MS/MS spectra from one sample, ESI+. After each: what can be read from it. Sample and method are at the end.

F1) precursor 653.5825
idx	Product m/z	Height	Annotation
1	59.064	1000
2	635.615	813
3	356.289	491
4	576.571	420	C38H74NO2+ loss of CH3NO3
5	88.113	403	C5H14N+
6	355.286	335	C21H39O4+
7	355.325	259	C25H41N+•
8	618.545	256	C39H72NO4+ loss of H2O + NH3
9	436.355	232	C27H48O4+•
10	337.271	224	C16H37N2O5+
11	548.469	221
12	356.319	220	C24H40N2+•
13	576.515	213	C37H68O4+•
14	577.569	213	C37H73N2O2+ loss of C2H4O3
Which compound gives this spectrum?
Ion formula probably C39H77N2O5+. This scan alone may not settle the call. Elutes at 478 s.
Chance of each structure for C39H76N2O5 [M+H]+: CCCCCCCCCCCCCCCCCCC(=O)OC(CCCCCCC)CCCCCCC(=O)NC(CCCN)C(=O)O, p=0.24; not listed, p=0.76

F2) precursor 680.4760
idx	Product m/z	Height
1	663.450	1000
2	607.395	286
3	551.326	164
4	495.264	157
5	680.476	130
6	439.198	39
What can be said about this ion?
Ion formula probably C42H67NO4P+. This ion alone may not settle the call. Elutes at 478 s.

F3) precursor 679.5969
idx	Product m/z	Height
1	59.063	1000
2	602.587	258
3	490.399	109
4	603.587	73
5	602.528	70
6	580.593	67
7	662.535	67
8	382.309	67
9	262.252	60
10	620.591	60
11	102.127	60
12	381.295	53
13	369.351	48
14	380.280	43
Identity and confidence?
Ion formula probably C41H79N2O5+. This ion alone may not settle the call. Elutes at 484 s.

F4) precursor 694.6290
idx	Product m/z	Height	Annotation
1	579.535	1000	C37H71O4+ loss of C6H13NO
2	694.631	123	precursor
3	577.575	68	C42H73+ loss of CH11NO5
4	100.113	35
5	595.586	34
Which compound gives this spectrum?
Ion formula probably C43H84NO5+. Elutes at 479 s.

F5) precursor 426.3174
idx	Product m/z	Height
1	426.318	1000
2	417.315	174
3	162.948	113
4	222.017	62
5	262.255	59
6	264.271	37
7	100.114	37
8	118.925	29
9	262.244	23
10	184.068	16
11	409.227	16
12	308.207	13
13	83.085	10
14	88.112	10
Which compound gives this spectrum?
Fragments with one fitting formula: 88.112 C5H14N+, 83.085 C6H11+. Elutes at 470 s.

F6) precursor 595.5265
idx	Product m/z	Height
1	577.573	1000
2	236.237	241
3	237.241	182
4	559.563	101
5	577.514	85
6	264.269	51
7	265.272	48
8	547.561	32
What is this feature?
Ion formula probably C37H71O5+. Some main peaks are unassigned, so the spectrum may be mixed. Elutes at 478 s.

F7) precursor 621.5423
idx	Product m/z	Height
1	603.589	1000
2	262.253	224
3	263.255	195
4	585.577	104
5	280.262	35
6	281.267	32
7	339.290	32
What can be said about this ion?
Ion formula probably C39H73O5+. Some main peaks are unassigned, so the spectrum may be mixed. Elutes at 484 s.

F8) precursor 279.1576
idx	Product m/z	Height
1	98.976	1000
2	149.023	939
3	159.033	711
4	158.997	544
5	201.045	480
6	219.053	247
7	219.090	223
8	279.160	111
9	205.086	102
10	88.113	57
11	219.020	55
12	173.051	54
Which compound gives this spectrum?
Likely calcium adduct ion: CaC10H27N2O4+. Elutes at 475 s.

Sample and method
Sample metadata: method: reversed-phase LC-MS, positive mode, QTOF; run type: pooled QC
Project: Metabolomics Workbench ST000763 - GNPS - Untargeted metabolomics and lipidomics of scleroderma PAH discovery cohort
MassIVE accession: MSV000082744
